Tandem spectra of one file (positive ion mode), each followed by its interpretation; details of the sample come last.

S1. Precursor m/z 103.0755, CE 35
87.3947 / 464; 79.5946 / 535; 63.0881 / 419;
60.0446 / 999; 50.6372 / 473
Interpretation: Ion formula C5H11O2+; adduct and structure open. A better scan would help confirm this. Some main peaks are unassigned, so the spectrum may be mixed. Retention time: 1264 s.

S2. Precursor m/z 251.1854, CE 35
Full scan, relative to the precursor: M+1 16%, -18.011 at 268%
221.8300 / 44; 212.2579 / 53; 176.8758 / 74;
117.0916 / 66 C6H13O2+; 114.8935 / 66; 78.0350 / 44;
59.0495 / 999 C3H7O+; 57.0337 / 181 C3H5O+
Interpretation: [M+H]+ of C12H26O5; best candidate, uncertain: Tetrapropylene glycol, CC(O)COC(C)COC(C)COC(C)CO. Class: Organooxygen compounds. Retention time: 1262 s.
Chance of each structure for C12H26O5 [M+H]+: Tetrapropylene glycol, CC(O)COC(C)COC(C)COC(C)CO 0.53 | CC(O)COC(C)COCC(C)OCC(C)O 0.06 | 1-[2-[2-(2-hydroxypropoxy)propoxy]propoxy]propan-2-ol, CC(O)COCC(C)OCC(C)OCC(C)O 0.05 | CC(O)COCC(C)OC(C)COCC(C)O 0.05 | 3-[3-[3-(3-hydroxypropoxy)propoxy]propoxy]propan-1-ol, OCCCOCCCOCCCOCCCO 0.05 | something else 0.26

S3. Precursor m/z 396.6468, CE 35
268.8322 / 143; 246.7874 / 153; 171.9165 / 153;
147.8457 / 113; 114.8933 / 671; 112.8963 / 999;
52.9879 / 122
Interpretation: Likely inorganic or metal-containing ion. A better scan would help confirm this. Retention time: 1266 s.

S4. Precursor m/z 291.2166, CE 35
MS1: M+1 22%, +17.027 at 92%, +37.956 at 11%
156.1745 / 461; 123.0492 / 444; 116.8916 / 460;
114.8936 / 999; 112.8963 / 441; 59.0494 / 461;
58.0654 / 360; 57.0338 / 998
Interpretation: Tentative composition C15H31O5+. A better scan would help confirm this. Some main peaks are unassigned, so the spectrum may be mixed. Retention time: 1265 s.

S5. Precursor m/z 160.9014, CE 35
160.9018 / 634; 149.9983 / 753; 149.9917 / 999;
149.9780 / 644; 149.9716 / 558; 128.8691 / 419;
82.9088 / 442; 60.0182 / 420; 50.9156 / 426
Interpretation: Likely inorganic or metal-containing ion. A better scan would help confirm this. Retention time: 1259 s.

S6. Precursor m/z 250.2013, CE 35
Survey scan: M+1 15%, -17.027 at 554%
244.2047 / 57; 176.8763 / 138; 169.9296 / 56;
157.1230 / 117 C9H17O2+ (C3H11NO2 lost); 152.1889 / 67; 115.0758 / 124 C6H11O2+;
82.0480 / 64; 81.0701 / 80 C6H9+; 59.0496 / 436 C3H7O+;
58.9291 / 62; 58.0807 / 63; 57.0339 / 999 C3H5O+
Interpretation: Tentative composition C12H28NO4+. Retention time: 1265 s.
Chance of each structure for C12H24O4 [M+NH4]+: C=CCOCC(C)OCC(C)OCC(C)O 0.31 | 2-[2-(2-prop-2-enoxypropoxy)propoxy]propan-1-ol, C=CCOC(C)COC(C)COC(C)CO 0.05 | something else 0.64

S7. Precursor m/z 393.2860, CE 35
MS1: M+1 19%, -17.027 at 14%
376.2613 / 999 C21H34N3O3+ (NH3 lost); 156.7005 / 56; 139.4966 / 62;
128.2338 / 57; 116.2167 / 56; 112.8964 / 584;
110.7410 / 52; 94.9298 / 78; 92.3775 / 59;
71.2631 / 58; 69.1173 / 64; 58.7982 / 60
Interpretation: Tentative composition C21H37N4O3+. A better scan would help confirm this. Retention time: 1265 s.

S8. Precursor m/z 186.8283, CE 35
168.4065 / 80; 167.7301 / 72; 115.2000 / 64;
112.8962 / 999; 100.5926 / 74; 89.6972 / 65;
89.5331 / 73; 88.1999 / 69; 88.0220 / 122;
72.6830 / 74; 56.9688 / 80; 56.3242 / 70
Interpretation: Likely inorganic or metal-containing ion. A better scan would help confirm this. Retention time: 1265 s.

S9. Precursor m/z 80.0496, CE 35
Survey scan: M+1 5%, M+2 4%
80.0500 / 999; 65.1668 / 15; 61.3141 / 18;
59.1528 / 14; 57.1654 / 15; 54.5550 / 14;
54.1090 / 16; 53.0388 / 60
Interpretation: Ion formula C5H6N+; adduct and structure open. A better scan would help confirm this. Retention time: 1262 s.

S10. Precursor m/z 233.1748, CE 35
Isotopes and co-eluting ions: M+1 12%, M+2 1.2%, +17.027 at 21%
204.2522 / 78; 157.1221 / 106; 153.0057 / 80;
145.1396 / 77; 122.0944 / 85; 72.0751 / 88;
59.0495 / 437 C3H7O+; 57.0339 / 999 C3H5O+
Interpretation: Ion formula C12H25O4+; adduct and structure open. A better scan would help confirm this. Retention time: 1267 s.

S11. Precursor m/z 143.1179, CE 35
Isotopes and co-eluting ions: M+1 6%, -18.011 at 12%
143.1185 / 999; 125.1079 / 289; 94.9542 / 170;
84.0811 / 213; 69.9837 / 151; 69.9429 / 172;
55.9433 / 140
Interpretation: Ion formula C7H15N2O+; adduct and structure open. Retention time: 1263 s.

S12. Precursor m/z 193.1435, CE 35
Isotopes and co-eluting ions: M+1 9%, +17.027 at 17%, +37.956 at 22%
137.7130 / 66; 102.3525 / 51; 102.2374 / 66;
86.8487 / 59; 69.8629 / 52; 68.3158 / 53;
66.6591 / 61; 62.2803 / 62; 61.8486 / 58;
59.0496 / 999 C3H7O+; 51.1651 / 62
Interpretation: Likely formula C9H20O4 ([M+H]+, ion C9H21O4+). Class: Organooxygen compounds. A better scan would help confirm this. Retention time: 1262 s.
Chance of each structure for C9H20O4 [M+H]+: 2-[2-(2-hydroxypropoxy)propoxy]propan-1-ol, CC(O)COC(C)COC(C)CO 0.19 | 3-[3-(3-hydroxypropoxy)propoxy]propan-1-ol, OCCCOCCCOCCCO 0.11 | 1-[2-(2-hydroxypropoxy)propoxy]propan-2-ol, CC(O)COCC(C)OCC(C)O 0.05 | something else 0.65

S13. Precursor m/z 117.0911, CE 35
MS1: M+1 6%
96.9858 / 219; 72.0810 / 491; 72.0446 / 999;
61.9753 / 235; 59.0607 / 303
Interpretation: Ion formula C6H13O2+; adduct and structure open. Some main peaks are unassigned, so the spectrum may be mixed. Retention time: 1259 s.

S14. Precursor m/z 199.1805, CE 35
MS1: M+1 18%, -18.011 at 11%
199.1809 / 417 C11H23N2O+ precursor; 149.9922 / 268; 149.9790 / 216;
100.0762 / 379 C5H10NO+ (C6H13N lost); 74.0969 / 999 C4H12N+; 59.0606 / 163 C2H7N2+
Interpretation: Likely formula C11H22N2O ([M+H]+, ion C11H23N2O+). Class: Organic carbonic acids and derivatives. Retention time: 1266 s.
Chance of each structure for C11H22N2O [M+H]+: 3-cyclohexyl-1,1-diethylurea, CCN(CC)C(=O)NC1CCCCC1 0.42 | something else 0.58

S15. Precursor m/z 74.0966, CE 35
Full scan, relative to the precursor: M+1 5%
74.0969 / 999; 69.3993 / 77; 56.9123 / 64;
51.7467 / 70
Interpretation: Tentative composition C4H12N+. A better scan would help confirm this. Retention time: 1263 s.

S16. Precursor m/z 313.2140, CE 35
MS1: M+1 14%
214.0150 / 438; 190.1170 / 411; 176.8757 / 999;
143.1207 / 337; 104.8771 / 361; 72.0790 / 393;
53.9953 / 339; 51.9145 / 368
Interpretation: Ion formula C16H34KO3+; adduct and structure open. This ion alone may not settle the call. Some main peaks are unassigned, so the spectrum may be mixed. Retention time: 1264 s.

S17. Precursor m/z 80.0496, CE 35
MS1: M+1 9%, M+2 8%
80.0499 / 999 C5H6N+ precursor; 65.4778 / 18; 60.0512 / 17;
57.5469 / 16; 53.0388 / 72 C4H5+ (HCN lost)
Interpretation: Ion formula C5H6N+; adduct and structure open. Retention time: 1267 s.

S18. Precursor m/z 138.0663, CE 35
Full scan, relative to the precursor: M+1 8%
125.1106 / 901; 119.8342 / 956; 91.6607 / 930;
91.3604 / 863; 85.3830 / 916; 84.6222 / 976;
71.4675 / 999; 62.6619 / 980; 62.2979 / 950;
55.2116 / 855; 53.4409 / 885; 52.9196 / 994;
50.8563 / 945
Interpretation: Tentative composition C6H8N3O+. Some main peaks are unassigned, so the spectrum may be mixed. Retention time: 1260 s.

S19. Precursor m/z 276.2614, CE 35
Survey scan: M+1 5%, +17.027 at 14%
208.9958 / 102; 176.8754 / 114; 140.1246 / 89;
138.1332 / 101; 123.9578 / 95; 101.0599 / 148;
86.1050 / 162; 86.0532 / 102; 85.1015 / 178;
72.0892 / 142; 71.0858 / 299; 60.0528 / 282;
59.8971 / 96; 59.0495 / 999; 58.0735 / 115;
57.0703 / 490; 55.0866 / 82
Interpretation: Likely formula C16H34O3 ([M+H]+, ion C16H35O3+). What was isolated is the M+1 isotope of that ion. Retention time: 1267 s.

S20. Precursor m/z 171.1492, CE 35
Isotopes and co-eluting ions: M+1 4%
171.1500 / 984 C9H19N2O+ precursor; 112.8960 / 627; 101.0888 / 172;
94.9299 / 180; 89.0712 / 611 C3H9N2O+ (C6H10 lost); 73.0623 / 174;
72.0449 / 999 C3H6NO+ (C6H13N lost); 55.9344 / 220; 55.0545 / 298 C4H7+
Interpretation: [M+H]+ of C9H18N2O; best candidate, uncertain: 3-Cyclohexyl-1,1-dimethylurea, CN(C)C(=O)NC1CCCCC1. Retention time: 1264 s.
Chance of each structure for C9H18N2O [M+H]+: 3-Cyclohexyl-1,1-dimethylurea, CN(C)C(=O)NC1CCCCC1 0.59 | N,N,4,4,6-pentamethyl-5,6-dihydro-1,3-oxazin-2-amine, CC1CC(C)(C)N=C(N(C)C)O1 0.05 | something else 0.36

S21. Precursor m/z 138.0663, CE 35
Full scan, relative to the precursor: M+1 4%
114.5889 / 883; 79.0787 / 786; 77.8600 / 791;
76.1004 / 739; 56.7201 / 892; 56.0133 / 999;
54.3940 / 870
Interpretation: Likely formula C6H7N3O ([M+H]+, ion C6H8N3O+). Some main peaks are unassigned, so the spectrum may be mixed. Retention time: 1265 s.

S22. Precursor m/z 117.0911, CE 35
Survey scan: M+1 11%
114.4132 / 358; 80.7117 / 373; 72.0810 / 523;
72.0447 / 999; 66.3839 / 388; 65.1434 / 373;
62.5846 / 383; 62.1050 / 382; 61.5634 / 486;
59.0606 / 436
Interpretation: Tentative composition C6H13O2+. Some main peaks are unassigned, so the spectrum may be mixed. Retention time: 1265 s.

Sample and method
Source: Vibrio cholerae
Mass spectrometer: Thermo Fusion Orbitrap
Sample: strain: N16961 background; method: hilic pos; material: bacterial cells; sample source: Bacterial origin; factor: mutanat
Study: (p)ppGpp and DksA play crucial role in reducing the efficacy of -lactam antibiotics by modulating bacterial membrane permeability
